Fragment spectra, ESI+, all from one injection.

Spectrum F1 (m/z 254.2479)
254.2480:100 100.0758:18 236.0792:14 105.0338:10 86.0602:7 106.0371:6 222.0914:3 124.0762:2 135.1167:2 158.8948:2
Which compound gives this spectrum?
Ion formula C16H32NO+; adduct and structure open. Possibly formed in the source. It comes off at 9.1 min.

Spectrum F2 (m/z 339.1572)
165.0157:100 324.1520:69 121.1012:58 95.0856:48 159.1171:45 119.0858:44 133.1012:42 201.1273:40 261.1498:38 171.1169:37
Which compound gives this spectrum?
Ion formula probably C19H24NaO4+. Another ion of the same compound would help confirm this. It comes off at 9.5 min.
Peak assignments: 95.0856 C7H11+ | 119.0858 C9H11+ | 121.1012 C9H13+ | 133.1012 C10H13+ | 159.1171 C12H15+ | 165.0157 C6H6NaO4+ | 171.1169 C13H15+ | 201.1273 C14H17O+

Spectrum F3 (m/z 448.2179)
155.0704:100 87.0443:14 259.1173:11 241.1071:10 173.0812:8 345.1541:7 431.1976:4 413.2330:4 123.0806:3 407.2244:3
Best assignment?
Tentatively CC1CC(=O)OC(C)CC(=O)OC(C)CC(=O)OC(C)CC(=O)OC(C)CC(=O)O1 (C20H30O10, [M+NH4]+). It comes off at 9.6 min.
Structure candidates for C20H30O10 [M+NH4]+, most likely first: CC1CC(=O)OC(C)CC(=O)OC(C)CC(=O)OC(C)CC(=O)OC(C)CC(=O)O1 0.63 | CCC1OC(=O)C(CC)OC(=O)C(CC)OC(=O)C(CC)OC(=O)C(CC)OC1=O 0.03 | not listed 0.34
Peak assignments: 87.0443 C4H7O2+ | 155.0704 C8H11O3+ | 173.0812 C8H13O4+ | 241.1071 C12H17O5+ | 259.1173 C12H19O6+ | 345.1541 C16H25O8+

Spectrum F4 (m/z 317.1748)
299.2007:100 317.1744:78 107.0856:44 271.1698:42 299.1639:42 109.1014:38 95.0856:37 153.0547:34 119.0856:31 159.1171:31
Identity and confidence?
Ion C19H25O4+, likely [M+H]+ of C19H24O4; structure open. It comes off at 9.8 min.
Peak assignments: 95.0856 C7H11+ | 107.0856 C8H11+ | 109.1014 C8H13+ | 119.0856 C9H11+ | 153.0547 C8H9O3+ | 159.1171 C12H15+ | 271.1698 C18H23O2+ loss of CH2O2 | 299.1639 C19H23O3+ loss of H2O | 317.1744 C19H25O4+ (precursor)

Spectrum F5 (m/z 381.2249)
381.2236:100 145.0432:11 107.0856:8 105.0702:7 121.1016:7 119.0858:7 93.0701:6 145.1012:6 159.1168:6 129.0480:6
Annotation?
Ion C19H34NaO6+, likely [M+Na]+ of C19H34O6; structure open. Likely class: Fatty Acyls. Another ion of the same compound would help confirm this. It comes off at 10.2 min.
Peak assignments: 93.0701 C7H9+ | 105.0702 C8H9+ | 107.0856 C8H11+ | 119.0858 C9H11+ | 121.1016 C9H13+ | 145.1012 C11H13+ | 159.1168 C12H15+ | 381.2236 C19H34NaO6+ (precursor)

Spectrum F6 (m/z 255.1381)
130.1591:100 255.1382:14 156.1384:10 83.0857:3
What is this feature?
Ion formula C17H19O2+; adduct and structure open. This scan alone may not settle the call. Some main peaks are unassigned, so the spectrum may be mixed. It comes off at 10.3 min.

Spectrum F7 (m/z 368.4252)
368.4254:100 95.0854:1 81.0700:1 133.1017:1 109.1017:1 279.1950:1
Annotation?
Ion formula C25H54N+; adduct and structure open. It comes off at 10.4 min.

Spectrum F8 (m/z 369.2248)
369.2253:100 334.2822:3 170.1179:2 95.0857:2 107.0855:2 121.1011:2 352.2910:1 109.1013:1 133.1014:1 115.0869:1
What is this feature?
Ion C18H34NaO6+, likely [M+Na]+ of C18H34O6; structure open. Another ion of the same compound would help confirm this. It comes off at 10.5 min.
Peak assignments: 95.0857 C7H11+ | 107.0855 C8H11+ | 109.1013 C8H13+ | 121.1011 C9H13+ | 133.1014 C10H13+ | 369.2253 C18H34NaO6+ (precursor)

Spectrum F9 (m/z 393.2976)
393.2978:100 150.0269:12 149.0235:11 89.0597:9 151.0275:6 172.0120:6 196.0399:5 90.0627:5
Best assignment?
Ion formula probably C22H42NaO4+. This scan alone may not settle the call. It comes off at 11.9 min.

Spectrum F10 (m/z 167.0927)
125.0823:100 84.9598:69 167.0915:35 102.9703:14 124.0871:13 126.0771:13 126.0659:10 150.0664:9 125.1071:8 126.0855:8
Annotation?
Ion formula probably C7H11N4O+. It comes off at 13.1 min.
Structure candidates for C7H10N4O [M+H]+, most likely first: CC(=O)Nc1nnc(C)c(C)n1 (in silico) 0.07 | CC(=O)Nc1nc(C)nc(C)n1 (in silico) 0.04 | not listed 0.89
Peak assignments: 124.0871 C6H10N3+ loss of HNCO | 125.0823 C5H9N4+ loss of C2H2O | 126.0659 C5H8N3O+ loss of C2H3N | 150.0664 C7H8N3O+ loss of NH3 | 167.0915 C7H11N4O+ (precursor)

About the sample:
Source given for the study: environmental samples
Mass spectrometer: Q Exactive
Extract: solid phase extraction (PPL), methanol
Method: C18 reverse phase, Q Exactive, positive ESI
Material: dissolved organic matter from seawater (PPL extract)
Data set: Lab ETNP 2017 and 2018
MassIVE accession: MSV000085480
